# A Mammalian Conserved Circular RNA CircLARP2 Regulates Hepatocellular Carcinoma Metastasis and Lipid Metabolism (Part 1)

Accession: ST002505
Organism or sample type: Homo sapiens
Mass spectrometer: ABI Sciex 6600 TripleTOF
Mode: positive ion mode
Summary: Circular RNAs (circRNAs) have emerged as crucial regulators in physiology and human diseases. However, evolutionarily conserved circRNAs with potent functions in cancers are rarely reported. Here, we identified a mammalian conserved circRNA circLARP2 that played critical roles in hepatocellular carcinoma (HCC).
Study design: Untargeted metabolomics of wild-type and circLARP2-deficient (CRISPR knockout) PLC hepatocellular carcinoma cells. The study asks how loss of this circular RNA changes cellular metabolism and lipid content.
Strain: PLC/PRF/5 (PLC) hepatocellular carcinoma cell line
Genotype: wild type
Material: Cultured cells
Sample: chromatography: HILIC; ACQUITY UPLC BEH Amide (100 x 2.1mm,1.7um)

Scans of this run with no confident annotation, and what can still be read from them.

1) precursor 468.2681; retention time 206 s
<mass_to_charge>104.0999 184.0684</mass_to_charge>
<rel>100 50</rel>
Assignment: Tentative composition C21H39N3NaO7+. This ion alone may not settle the call.

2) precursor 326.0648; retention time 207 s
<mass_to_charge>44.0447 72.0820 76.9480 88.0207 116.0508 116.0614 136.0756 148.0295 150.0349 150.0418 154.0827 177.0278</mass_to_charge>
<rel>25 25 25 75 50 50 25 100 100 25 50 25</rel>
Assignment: Mass differences fit C6H8O6 to 150.0349. Fragments with one fitting formula: 72.0820 C4H10N+. Formula: undetermined. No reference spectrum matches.

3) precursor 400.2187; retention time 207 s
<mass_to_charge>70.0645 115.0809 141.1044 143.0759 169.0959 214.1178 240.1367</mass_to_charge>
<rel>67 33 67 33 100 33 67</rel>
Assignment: C17H30N5O6+; most likely C17H29N5O6 as [M+H]+. No structure assigned. Likely class: Polypeptides.
Ranked candidates for C17H29N5O6 [M+H]+: CC(N)C(=O)N1CCCC1C(=O)NC(C)C(=O)NC(C)C(=O)NC(C)C(=O)O (in silico): 13% | CC(NC(=O)C(C)NC(=O)C(C)NC(=O)C(C)NC(=O)C1CCCN1)C(=O)O: 6% | other: 81%
Peak assignments: m/z 70.0645 C4H8N+ | m/z 169.0959 C8H13N2O2+ | m/z 214.1178 C9H16N3O3+

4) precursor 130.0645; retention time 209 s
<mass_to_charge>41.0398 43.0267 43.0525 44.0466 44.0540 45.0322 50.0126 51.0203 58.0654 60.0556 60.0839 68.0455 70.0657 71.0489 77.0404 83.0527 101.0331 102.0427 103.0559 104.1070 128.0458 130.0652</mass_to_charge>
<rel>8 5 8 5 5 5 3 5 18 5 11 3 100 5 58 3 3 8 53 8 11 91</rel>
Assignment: Composition C9H8N+; not identified further. This scan alone may not settle the call.

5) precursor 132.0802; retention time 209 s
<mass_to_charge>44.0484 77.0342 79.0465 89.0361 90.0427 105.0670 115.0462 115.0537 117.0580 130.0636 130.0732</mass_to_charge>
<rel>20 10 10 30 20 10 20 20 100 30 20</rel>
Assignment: Composition C9H10N+; not identified further. Likely class: Indoles and derivatives. This scan alone may not settle the call.
Peak assignments: m/z 44.0484 C2H6N+ (loss of C7H4) | m/z 115.0537 C9H7+ (loss of NH3)

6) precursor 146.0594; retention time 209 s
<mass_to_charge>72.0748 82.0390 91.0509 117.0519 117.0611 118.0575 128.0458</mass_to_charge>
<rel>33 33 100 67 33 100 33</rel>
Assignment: Tentative composition C9H8NO+. Some main peaks are unassigned, so the spectrum may be mixed.

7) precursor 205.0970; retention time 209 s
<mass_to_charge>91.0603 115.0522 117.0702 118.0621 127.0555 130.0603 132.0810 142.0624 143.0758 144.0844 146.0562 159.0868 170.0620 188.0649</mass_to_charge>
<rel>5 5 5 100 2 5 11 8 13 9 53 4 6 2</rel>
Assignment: Composition C11H13N2O2+; not identified further. This scan alone may not settle the call. Some main peaks are unassigned, so the spectrum may be mixed.

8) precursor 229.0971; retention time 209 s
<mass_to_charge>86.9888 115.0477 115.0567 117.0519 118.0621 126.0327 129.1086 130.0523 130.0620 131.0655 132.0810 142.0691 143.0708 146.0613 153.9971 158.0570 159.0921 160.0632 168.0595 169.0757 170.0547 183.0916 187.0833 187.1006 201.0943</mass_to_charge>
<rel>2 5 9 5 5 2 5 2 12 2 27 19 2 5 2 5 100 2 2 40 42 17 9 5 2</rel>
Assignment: C13H13N2O2+; most likely C13H12N2O2 as [M+H]+. No structure assigned.
Ranked candidates: N-Acetyltryptophan, CC(=O)NC(Cc1c[nH]c2ccccc12)C(=O)O as [M+H-H2O]+: 5% | N-[4-(2-formylpyrrol-1-yl)phenyl]acetamide, CC(=O)Nc1ccc(-n2cccc2C=O)cc1 as [M+H]+: 5% | CC(=O)Nc1cccc(-n2cccc2C=O)c1 as [M+H]+ (in silico): 4% | other: 86%
Peak assignments: m/z 132.0810 C9H10N+ (loss of C4H3NO2) | m/z 146.0613 C9H8NO+ (loss of C4H5NO) | m/z 159.0921 C10H11N2+ (loss of C3H2O2) | m/z 169.0757 C11H9N2+ (loss of C2H4O2) | m/z 183.0916 C12H11N2+ (loss of CH2O2)

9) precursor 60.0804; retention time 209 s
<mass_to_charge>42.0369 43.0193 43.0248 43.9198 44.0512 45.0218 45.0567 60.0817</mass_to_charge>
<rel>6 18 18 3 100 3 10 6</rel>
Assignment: Composition C3H10N+; not identified further. May be an in-source fragment. Some main peaks are unassigned, so the spectrum may be mixed.

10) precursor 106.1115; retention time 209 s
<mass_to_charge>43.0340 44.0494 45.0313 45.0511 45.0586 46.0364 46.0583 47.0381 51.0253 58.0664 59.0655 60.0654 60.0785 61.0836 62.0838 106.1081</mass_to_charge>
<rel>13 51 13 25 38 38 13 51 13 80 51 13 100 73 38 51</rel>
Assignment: Mass differences fit C3H9N to 47.0381. Formula: undetermined. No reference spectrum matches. The spectrum may be mixed.

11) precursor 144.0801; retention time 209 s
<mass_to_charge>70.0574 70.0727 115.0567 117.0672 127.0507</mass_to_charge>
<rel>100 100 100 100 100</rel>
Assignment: Composition C10H10N+; not identified further.

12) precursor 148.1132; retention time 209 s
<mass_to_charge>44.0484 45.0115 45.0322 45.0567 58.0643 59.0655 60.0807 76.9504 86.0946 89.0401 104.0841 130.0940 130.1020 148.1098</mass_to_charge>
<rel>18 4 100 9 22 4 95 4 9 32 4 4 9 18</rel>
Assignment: Mass differences fit C3H9N to 89.0401. Fragments with one fitting formula: 58.0643 C3H8N+, 44.0484 C2H6N+. Formula: undetermined. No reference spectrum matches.

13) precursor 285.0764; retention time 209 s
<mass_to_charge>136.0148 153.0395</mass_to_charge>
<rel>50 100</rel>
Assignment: Tentative composition C16H13O5+. This scan alone may not settle the call. Some main peaks are unassigned, so the spectrum may be mixed.

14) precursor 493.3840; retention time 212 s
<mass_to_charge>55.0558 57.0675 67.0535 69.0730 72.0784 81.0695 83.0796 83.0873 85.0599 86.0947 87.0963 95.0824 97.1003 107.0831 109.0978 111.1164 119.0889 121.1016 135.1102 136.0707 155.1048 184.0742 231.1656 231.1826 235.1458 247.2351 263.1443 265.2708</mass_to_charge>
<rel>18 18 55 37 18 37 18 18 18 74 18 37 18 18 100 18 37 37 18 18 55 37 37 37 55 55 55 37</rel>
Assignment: Fragments with one fitting formula: 121.1016 C9H13+, 111.1164 C8H15+, 97.1003 C7H13+. Formula: undetermined. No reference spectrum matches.

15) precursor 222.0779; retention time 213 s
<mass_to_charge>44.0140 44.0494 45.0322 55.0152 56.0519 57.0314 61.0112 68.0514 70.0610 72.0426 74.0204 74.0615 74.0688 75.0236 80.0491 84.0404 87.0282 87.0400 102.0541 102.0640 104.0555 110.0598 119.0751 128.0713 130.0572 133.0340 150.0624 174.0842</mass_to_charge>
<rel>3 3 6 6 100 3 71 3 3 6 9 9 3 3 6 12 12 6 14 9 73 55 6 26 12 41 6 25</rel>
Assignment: Composition C8H16NO4S+; not identified further. This scan alone may not settle the call. Some main peaks are unassigned, so the spectrum may be mixed.

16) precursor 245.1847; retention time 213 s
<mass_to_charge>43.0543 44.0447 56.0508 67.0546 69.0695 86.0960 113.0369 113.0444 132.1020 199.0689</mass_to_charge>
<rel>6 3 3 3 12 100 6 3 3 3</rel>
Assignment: Tentatively H-Leu-Ile-OH, CCC(C)C(NC(=O)C(N)CC(C)C)C(=O)O or a related isomer (C12H24N2O3, [M+H]+). Likely class: Carboxylic acids and derivatives.
Ranked candidates for C12H24N2O3 [M+H]+: Isoleucylisoleucine, CCC(C)C(N)C(=O)NC(C(=O)O)C(C)CC: 6% | Leucylleucine, CC(C)CC(N)C(=O)NC(CC(C)C)C(=O)O: 5% | H-Leu-Ile-OH, CCC(C)C(NC(=O)C(N)CC(C)C)C(=O)O: 5% | H-Ile-Leu-OH, CCC(C)C(N)C(=O)NC(CC(C)C)C(=O)O: 4% | other: 80%
Peak assignments: m/z 43.0543 C3H7+ | m/z 69.0695 C5H9+ | m/z 86.0960 C5H12N+

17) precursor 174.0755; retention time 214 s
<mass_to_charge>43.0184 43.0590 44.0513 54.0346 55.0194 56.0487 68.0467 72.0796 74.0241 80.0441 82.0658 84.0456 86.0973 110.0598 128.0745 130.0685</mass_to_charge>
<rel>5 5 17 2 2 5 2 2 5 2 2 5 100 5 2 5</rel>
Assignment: Tentative composition C7H12NO4+. The call may need more than this one scan.
Peak assignments: m/z 43.0184 C2H3O+ | m/z 56.0487 C3H6N+ | m/z 74.0241 C2H4NO2+ | m/z 84.0456 C4H6NO+ (loss of C3H6O3) | m/z 86.0973 C5H12N+ (loss of C2O4) | m/z 110.0598 C6H8NO+ (loss of CH2O2 + H2O)

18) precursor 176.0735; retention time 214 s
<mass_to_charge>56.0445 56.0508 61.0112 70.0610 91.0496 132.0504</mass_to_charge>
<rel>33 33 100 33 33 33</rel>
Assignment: Composition C7H14NO2S+; not identified further. This scan alone may not settle the call.
Peak assignments: m/z 56.0508 C3H6N+ | m/z 61.0112 C2H5S+

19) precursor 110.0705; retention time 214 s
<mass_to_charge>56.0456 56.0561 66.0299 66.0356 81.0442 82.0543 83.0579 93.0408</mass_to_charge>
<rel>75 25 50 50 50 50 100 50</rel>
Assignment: Composition C5H8N3+; not identified further. This scan alone may not settle the call. Some main peaks are unassigned, so the spectrum may be mixed.
